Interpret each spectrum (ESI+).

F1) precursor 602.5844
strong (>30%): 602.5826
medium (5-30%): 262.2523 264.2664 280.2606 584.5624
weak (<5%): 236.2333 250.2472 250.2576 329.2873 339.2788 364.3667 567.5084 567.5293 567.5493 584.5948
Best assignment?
Ion formula C40H76NO2+; adduct and structure open. This scan alone may not settle the call. Retention time: 484 s.

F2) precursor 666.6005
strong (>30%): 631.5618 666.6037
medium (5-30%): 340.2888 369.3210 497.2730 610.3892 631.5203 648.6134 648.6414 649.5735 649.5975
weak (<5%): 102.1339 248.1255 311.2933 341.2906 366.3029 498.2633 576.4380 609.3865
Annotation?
Likely formula C41H76O5 ([M+NH4]+, ion C41H80NO5+). Retention time: 488 s.

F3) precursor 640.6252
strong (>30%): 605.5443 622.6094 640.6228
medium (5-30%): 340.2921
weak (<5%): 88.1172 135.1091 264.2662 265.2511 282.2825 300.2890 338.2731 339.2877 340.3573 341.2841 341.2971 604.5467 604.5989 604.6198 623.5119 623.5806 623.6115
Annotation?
Ion formula C40H82NO4+; adduct and structure open. Retention time: 494 s.

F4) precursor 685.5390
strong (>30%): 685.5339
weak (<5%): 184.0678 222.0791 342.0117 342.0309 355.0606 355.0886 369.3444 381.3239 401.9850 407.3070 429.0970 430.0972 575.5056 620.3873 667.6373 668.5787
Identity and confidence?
Best ion formula, uncertain: C41H74NaO6+. Another ion of the same compound would help confirm this. Retention time: 508 s.

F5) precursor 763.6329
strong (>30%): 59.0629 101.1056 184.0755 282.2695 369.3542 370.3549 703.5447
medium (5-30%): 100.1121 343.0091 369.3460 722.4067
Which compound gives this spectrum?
Best ion formula, uncertain: C42H88N2O7P+. Retention time: 514 s.

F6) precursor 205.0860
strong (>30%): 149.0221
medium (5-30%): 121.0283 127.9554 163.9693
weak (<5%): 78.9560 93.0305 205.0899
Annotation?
Best ion formula, uncertain: C12H13O3+. This spectrum alone may not be enough to confirm it. Retention time: 514 s.
Ranked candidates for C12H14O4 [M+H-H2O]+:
0.43 Monobutyl phthalate, CCCCOC(=O)c1ccccc1C(=O)O
0.57 not listed
Peak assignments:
121.0283 C7H5O2+ (C5H8O lost)
149.0221 C8H5O3+ (C4H8 lost)

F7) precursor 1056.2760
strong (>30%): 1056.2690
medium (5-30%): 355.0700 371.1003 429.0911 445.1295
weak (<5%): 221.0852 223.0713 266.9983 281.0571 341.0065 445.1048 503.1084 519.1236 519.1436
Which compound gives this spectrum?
Reads as siloxane background ion. Retention time: 519 s.

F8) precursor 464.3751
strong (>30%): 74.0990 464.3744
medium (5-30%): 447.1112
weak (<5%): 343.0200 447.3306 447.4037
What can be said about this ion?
Best ion formula, uncertain: C28H50NO4+. This scan alone may not settle the call. Retention time: 525 s.

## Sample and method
Method: positive mode QTOF
Run type: pooled QC
Dataset: Metabolomics Workbench ST000680 - GNPS - Functional genomics study on Non Alcoholic fatty liver disease (NAFLD) - part III
